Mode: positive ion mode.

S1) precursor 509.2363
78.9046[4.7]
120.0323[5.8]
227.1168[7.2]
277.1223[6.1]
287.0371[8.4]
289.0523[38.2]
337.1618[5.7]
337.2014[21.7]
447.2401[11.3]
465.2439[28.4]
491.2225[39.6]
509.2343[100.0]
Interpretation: Likely formula C24H38O10 ([M+Na]+, ion C24H38NaO10+). RT 368 s.

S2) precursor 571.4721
79.0548[5.6] [C6H7+]
81.0704[6.8] [C6H9+]
83.0860[10.4] [C6H11+]
93.0701[8.8] [C7H9+]
95.0860[6.7] [C7H11+]
97.1013[14.0] [C7H13+]
107.0857[6.1] [C8H11+]
111.1169[4.7] [C8H15+]
121.1015[7.5] [C9H13+]
133.1009[4.6] [C10H13+]
135.1166[6.6] [C10H15+]
145.1011[4.1] [C11H13+]
337.2743[7.8] [C21H37O3+]
571.4713[100.0] [C37H63O4+ (precursor)]
Interpretation: Best ion formula, uncertain: C37H63O4+. RT 434 s.

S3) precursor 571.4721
79.0546[5.4] [C6H7+]
81.0702[8.4] [C6H9+]
83.0860[12.6] [C6H11+]
93.0704[7.7] [C7H9+]
95.0856[6.6] [C7H11+]
97.1013[15.6] [C7H13+]
107.0856[6.9] [C8H11+]
109.1013[3.8] [C8H13+]
111.1170[5.5] [C8H15+]
119.0857[3.5] [C9H11+]
121.1011[9.3] [C9H13+]
123.1166[3.6] [C9H15+]
135.1166[5.6] [C10H15+]
571.4711[100.0] [C37H63O4+ (precursor)]
Interpretation: Best ion formula, uncertain: C37H63O4+. RT 435 s.

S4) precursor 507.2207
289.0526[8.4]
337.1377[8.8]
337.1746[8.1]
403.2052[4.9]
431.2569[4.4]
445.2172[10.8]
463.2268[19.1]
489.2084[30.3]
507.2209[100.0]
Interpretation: Ion formula C24H36NaO10+; adduct and structure open. A better scan would help confirm this. RT 357 s.

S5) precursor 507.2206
145.1018[3.6] [C11H13+]
245.0550[3.2]
251.1093[3.5]
259.1675[3.3] [C15H24NaO2+]
287.0362[5.5] [C9H12NaO9+]
289.0523[15.1] [C9H14NaO9+]
292.6930[3.4]
305.7548[3.5]
415.4937[4.0]
421.2199[5.1] [C21H34NaO7+ (C3H2O3 lost)]
445.2149[4.3]
463.2306[30.5] [C23H36NaO8+ (CO2 lost)]
489.2117[18.5]
507.2195[100.0] [C24H36NaO10+ (precursor)]
Interpretation: Likely formula C24H36O10 ([M+Na]+, ion C24H36NaO10+). RT 349 s.

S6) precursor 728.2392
97.0287[100.0] [C5H5O2+]
127.0397[5.9] [C6H7O3+]
137.0235[33.0] [C7H5O3+]
233.0441[28.4] [C12H9O5+]
251.0546[8.2] [C12H11O6+]
280.0599[6.4] [C16H10NO4+]
315.8000[6.1]
345.0858[6.6]
360.3184[8.2]
454.2565[7.0]
481.7112[6.3]
527.1647[6.1]
Interpretation: Best ion formula, uncertain: C32H42NO18+. RT 337 s.

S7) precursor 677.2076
105.0700[18.9] [C8H9+]
121.0647[17.1] [C8H9O+]
133.0647[21.1] [C9H9O+]
145.1009[19.6] [C11H13+]
159.1165[9.1] [C12H15+]
173.0958[63.3] [C12H13O+]
179.0338[16.9] [C9H7O4+]
187.1113[58.8] [C13H15O+]
197.0957[7.3] [C14H13O+]
205.1218[40.2] [C13H17O2+]
215.1064[100.0] [C14H15O2+]
233.1168[41.8] [C14H17O3+]
337.0818[7.9]
337.1204[11.2]
Interpretation: Best ion formula, uncertain: C32H37O16+. This ion alone may not settle the call. RT 335 s.

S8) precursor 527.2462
51.9113[1.1]
279.1917[5.6]
283.8357[1.8]
423.2336[3.1]
441.2447[8.0] [C21H38NaO8+ (C3H2O3 lost)]
465.2469[12.7] [C23H38NaO8+ (CH2O3 lost)]
483.2561[40.7] [C23H40NaO9+ (CO2 lost)]
509.2349[30.0] [C24H38NaO10+ (H2O lost)]
527.2458[100.0] [C24H40NaO11+ (precursor)]
Interpretation: Likely formula C24H40O11 ([M+Na]+, ion C24H40NaO11+). RT 332 s.

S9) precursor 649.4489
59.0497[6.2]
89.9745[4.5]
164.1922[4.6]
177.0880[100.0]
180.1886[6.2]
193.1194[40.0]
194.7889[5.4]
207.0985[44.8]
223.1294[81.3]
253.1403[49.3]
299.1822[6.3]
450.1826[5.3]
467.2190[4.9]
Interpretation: By mass alone: 59.0497 C3H7O+. No formula scored well. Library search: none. RT 437 s.

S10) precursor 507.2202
179.0328[3.5]
271.0451[3.4] [C11H11O8+]
287.0377[3.7] [C9H12NaO9+]
289.0517[13.4]
421.2207[6.8] [C21H34NaO7+ (C3H2O3 lost)]
435.9174[3.4]
445.2198[10.3] [C23H34NaO7+ (CH2O3 lost)]
463.2301[31.2] [C23H36NaO8+ (CO2 lost)]
489.2089[16.6] [C24H34NaO9+ (H2O lost)]
507.2199[100.0] [C24H36NaO10+ (precursor)]
Interpretation: Likely formula C24H36O10 ([M+Na]+, ion C24H36NaO10+). RT 348 s.

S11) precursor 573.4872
57.0707[18.2] [C4H9+]
67.0551[14.6] [C5H7+]
69.0706[17.4] [C5H9+]
71.0863[16.4] [C5H11+]
79.0550[19.1] [C6H7+]
81.0707[27.4] [C6H9+]
83.0863[27.2] [C6H11+]
85.1019[14.0] [C6H13+]
93.0706[20.0] [C7H9+]
95.0862[31.8] [C7H11+]
97.1017[18.9] [C7H13+]
109.1012[17.4] [C8H13+]
337.2830[17.6]
573.4866[100.0] [C37H65O4+ (precursor)]
Interpretation: Best ion formula, uncertain: C37H65O4+. RT 428 s.

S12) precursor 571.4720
79.0548[4.0] [C6H7+]
81.0702[7.2] [C6H9+]
83.0860[11.2] [C6H11+]
93.0702[7.1] [C7H9+]
95.0859[8.6] [C7H11+]
97.1016[14.6] [C7H13+]
107.0857[6.2] [C8H11+]
109.1015[4.8] [C8H13+]
111.1170[5.8] [C8H15+]
121.1014[9.9] [C9H13+]
135.1167[7.5] [C10H15+]
261.2206[4.0] [C18H29O+]
337.2646[6.9]
571.4714[100.0] [C37H63O4+ (precursor)]
Interpretation: Best ion formula, uncertain: C37H63O4+. RT 434 s.

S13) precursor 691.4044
96.0686[6.2]
124.8957[5.4]
165.0913[19.8] [C10H13O2+]
225.1575[7.1]
262.2872[8.8]
337.1085[10.7]
337.1436[22.7] [C21H21O4+]
377.4137[6.5] [C27H53+]
511.3397[12.0] [C30H48NaO5+]
642.7699[6.9]
691.4006[100.0] [C36H60NaO11+ (precursor)]
Interpretation: Best ion formula, uncertain: C36H60NaO11+. A better scan would help confirm this. RT 353 s.

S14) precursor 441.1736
138.0752[4.8]
145.9541[4.5]
186.2081[4.6]
227.8794[4.6]
337.0831[14.1]
337.1212[8.3]
355.1741[10.6] [C18H27O7+ (CH3NaO3 lost)]
391.0281[4.9]
397.1827[84.7] [C18H30NaO8+ (CO2 lost)]
422.2416[5.7]
441.1714[100.0] [C19H30NaO10+ (precursor)]
Interpretation: Likely formula C19H30O10 ([M+Na]+, ion C19H30NaO10+). A better scan would help confirm this. RT 333 s.

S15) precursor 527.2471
182.0812[0.9]
261.1821[2.0] [C15H26NaO2+]
271.0404[1.3]
279.1931[8.3] [C15H28NaO3+]
281.0105[0.9]
289.0545[1.3]
337.0963[1.9]
337.1307[1.6]
423.2338[3.5] [C21H36NaO7+]
441.2434[8.6]
465.2452[17.2] [C23H38NaO8+ (CH2O3 lost)]
483.2557[42.6] [C23H40NaO9+ (CO2 lost)]
509.2352[36.4] [C24H38NaO10+ (H2O lost)]
527.2454[100.0] [C24H40NaO11+ (precursor)]
Interpretation: Likely formula C24H40O11 ([M+Na]+, ion C24H40NaO11+). RT 330 s.

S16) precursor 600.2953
107.0852[3.9]
231.0429[5.0] [C8H11N2O4S+]
270.1031[5.5] [C18H12N3+]
275.2001[7.8] [C18H27O2+]
282.1511[7.2]
333.1847[4.2] [C15H29N2O4S+]
344.1393[4.2]
350.2145[14.8] [C20H32NO2S+]
368.2246[7.7] [C20H34NO3S+]
384.1718[21.2] [C18H28N2O5S+•]
385.1798[4.8] [C18H29N2O5S+]
453.2404[100.0] [C23H37N2O5S+]
525.2617[5.6] [C26H41N2O7S+ (C2H5NO2 lost)]
600.2994[4.4] [C28H46N3O9S+ (precursor)]
Interpretation: Best ion formula, uncertain: C28H46N3O9S+. This ion alone may not settle the call. RT 362 s.

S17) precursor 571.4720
79.0547[6.5] [C6H7+]
81.0704[11.0] [C6H9+]
83.0860[16.1] [C6H11+]
93.0701[8.9] [C7H9+]
95.0859[13.1] [C7H11+]
97.1017[16.3] [C7H13+]
107.0858[6.5] [C8H11+]
111.1169[5.8] [C8H15+]
121.1011[12.4] [C9H13+]
135.1170[6.1] [C10H15+]
149.1327[5.1] [C11H17+]
261.2216[6.6] [C18H29O+]
337.3074[11.9]
571.4709[100.0] [C37H63O4+ (precursor)]
Interpretation: Best ion formula, uncertain: C37H63O4+. RT 433 s.

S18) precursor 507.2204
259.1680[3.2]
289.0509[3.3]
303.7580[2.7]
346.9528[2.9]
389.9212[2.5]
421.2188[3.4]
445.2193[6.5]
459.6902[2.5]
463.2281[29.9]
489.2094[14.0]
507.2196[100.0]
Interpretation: Likely formula C24H36O10 ([M+Na]+, ion C24H36NaO10+). RT 351 s.

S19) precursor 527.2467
279.1943[9.5]
441.2430[6.7]
465.2456[10.3] [C23H38NaO8+ (CH2O3 lost)]
483.2554[47.2] [C23H40NaO9+ (CO2 lost)]
509.2334[15.7]
518.0225[4.0]
523.9760[3.4]
527.2454[100.0] [C24H40NaO11+ (precursor)]
Interpretation: Likely formula C24H40O11 ([M+Na]+, ion C24H40NaO11+). RT 336 s.

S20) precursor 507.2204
259.1671[4.8] [C15H24NaO2+]
271.0420[4.2] [C9H12NaO8+]
289.0531[5.9] [C9H14NaO9+]
337.1134[7.2] [C13H21O10+]
337.1528[15.3]
399.1400[3.8]
421.2207[6.0] [C21H34NaO7+ (C3H2O3 lost)]
445.2238[6.5]
448.1342[4.3]
463.2291[33.4] [C23H36NaO8+ (CO2 lost)]
489.2091[24.2] [C24H34NaO9+ (H2O lost)]
507.2200[100.0] [C24H36NaO10+ (precursor)]
Interpretation: Likely formula C24H36O10 ([M+Na]+, ion C24H36NaO10+). RT 358 s.

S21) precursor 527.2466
245.0627[2.6] [C8H14NaO7+]
261.1824[2.1] [C15H26NaO2+]
279.1915[4.9]
289.0527[4.9] [C9H14NaO9+]
337.0974[3.9]
337.1361[3.4]
423.2336[6.5]
441.2451[10.8] [C21H38NaO8+ (C3H2O3 lost)]
465.2448[5.5] [C23H38NaO8+ (CH2O3 lost)]
466.1695[2.0]
483.2553[47.8] [C23H40NaO9+ (CO2 lost)]
487.4249[1.8]
509.2350[6.3] [C24H38NaO10+ (H2O lost)]
527.2454[100.0] [C24H40NaO11+ (precursor)]
Interpretation: Likely formula C24H40O11 ([M+Na]+, ion C24H40NaO11+). RT 337 s.

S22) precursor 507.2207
61.0818[1.3]
95.9423[1.6]
259.1661[2.9] [C15H24NaO2+]
271.0418[3.2] [C9H12NaO8+]
287.0369[2.3] [C9H12NaO9+]
289.0525[8.2] [C9H14NaO9+]
403.2067[3.2]
421.2182[6.9] [C21H34NaO7+ (C3H2O3 lost)]
445.2189[6.7] [C23H34NaO7+ (CH2O3 lost)]
463.2297[30.5] [C23H36NaO8+ (CO2 lost)]
489.2086[19.2] [C24H34NaO9+ (H2O lost)]
507.2195[100.0] [C24H36NaO10+ (precursor)]
Interpretation: Likely formula C24H36O10 ([M+Na]+, ion C24H36NaO10+). RT 350 s.

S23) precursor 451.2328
85.0289[27.8] [C4H5O2+]
95.0859[31.2] [C7H11+]
109.1014[32.1] [C8H13+]
119.0859[28.3] [C9H11+]
145.1009[24.5] [C11H13+]
147.1167[25.2] [C11H15+]
157.1008[22.9] [C12H13+]
159.1165[32.8] [C12H15+]
189.1633[40.7] [C14H21+]
201.1630[37.4] [C15H21+]
203.1788[25.2] [C15H23+]
311.1992[29.2]
433.2212[26.0] [C24H33O7+ (H2O lost)]
451.2316[100.0] [C24H35O8+ (precursor)]
Interpretation: Best ion formula, uncertain: C24H35O8+. RT 331 s.

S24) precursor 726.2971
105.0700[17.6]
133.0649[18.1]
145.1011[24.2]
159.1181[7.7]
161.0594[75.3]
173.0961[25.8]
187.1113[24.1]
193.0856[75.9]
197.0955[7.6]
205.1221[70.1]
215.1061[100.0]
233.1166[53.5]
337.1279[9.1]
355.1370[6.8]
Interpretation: Formula candidates: C34H48NO16+ (score 0.53, explains 90%). Top candidate: [M+NH4]+ of C34H44O16. Under C34H48NO16+: main product ions: 337.1279 C17H21O7+, 233.1166 C14H17O3+, 215.1061 C14H15O2+, 205.1221 C13H17O2+, 197.0955 C14H13O+, 193.0856 C11H13O3+, 187.1113 C13H15O+, 173.0961 C12H13O+, 161.0594 C10H9O2+, 145.1011 C11H13+, 133.0649 C9H9O+, 105.0700 C8H9+. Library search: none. RT 339 s.

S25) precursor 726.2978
105.0705[9.8] [C8H9+]
121.0652[15.7] [C8H9O+]
133.0650[13.4] [C9H9O+]
143.0701[8.1] [C7H11O3+]
145.1013[7.6] [C11H13+]
161.0594[36.4] [C10H9O2+]
173.0959[70.1] [C12H13O+]
187.1113[34.5] [C13H15O+]
193.0853[39.0] [C11H13O3+]
205.1235[19.9]
215.1066[100.0] [C14H15O2+]
233.1170[81.7] [C14H17O3+]
337.1289[8.3] [C17H21O7+]
355.1397[10.6] [C17H23O8+]
Interpretation: Best ion formula, uncertain: C34H48NO16+. A better scan would help confirm this. RT 330 s.

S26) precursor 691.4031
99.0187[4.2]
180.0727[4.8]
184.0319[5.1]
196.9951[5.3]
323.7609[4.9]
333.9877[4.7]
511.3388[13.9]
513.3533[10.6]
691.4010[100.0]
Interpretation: Best ion formula, uncertain: C36H60NaO11+. A better scan would help confirm this. RT 349 s.

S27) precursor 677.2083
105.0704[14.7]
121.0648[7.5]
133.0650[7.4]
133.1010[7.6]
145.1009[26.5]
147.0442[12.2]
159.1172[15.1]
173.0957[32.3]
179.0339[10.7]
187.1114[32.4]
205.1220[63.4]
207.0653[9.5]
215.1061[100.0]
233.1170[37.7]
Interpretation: By mass alone: 159.1172 C12H15+, 145.1009 C11H13+, 133.1010 C10H13+, 121.0648 C8H9O+, 105.0704 C8H9+. Formula candidates: C33H33N4O12+ (score 0.09, explains 89%). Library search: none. RT 342 s.

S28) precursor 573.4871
57.0704[22.2] [C4H9+]
67.0548[18.7] [C5H7+]
69.0705[20.3] [C5H9+]
71.0861[20.7] [C5H11+]
79.0547[17.4] [C6H7+]
81.0704[34.2] [C6H9+]
83.0859[26.4] [C6H11+]
85.1016[17.4] [C6H13+]
95.0860[33.9] [C7H11+]
97.1016[20.4] [C7H13+]
121.1012[21.7] [C9H13+]
337.2487[14.9]
337.2901[27.7]
573.4859[100.0] [C37H65O4+ (precursor)]
Interpretation: Best ion formula, uncertain: C37H65O4+. RT 430 s.

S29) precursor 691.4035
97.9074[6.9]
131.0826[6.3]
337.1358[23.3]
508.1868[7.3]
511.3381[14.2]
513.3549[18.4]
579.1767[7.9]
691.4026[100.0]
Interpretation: Best ion formula, uncertain: C36H60NaO11+. A better scan would help confirm this. RT 345 s.

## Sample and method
Organism: Thunbergia mysorensis
Mass spectrometer: Orbitrap Fusion
This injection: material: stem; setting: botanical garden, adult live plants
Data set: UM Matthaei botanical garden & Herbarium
Tags: Plant peptides
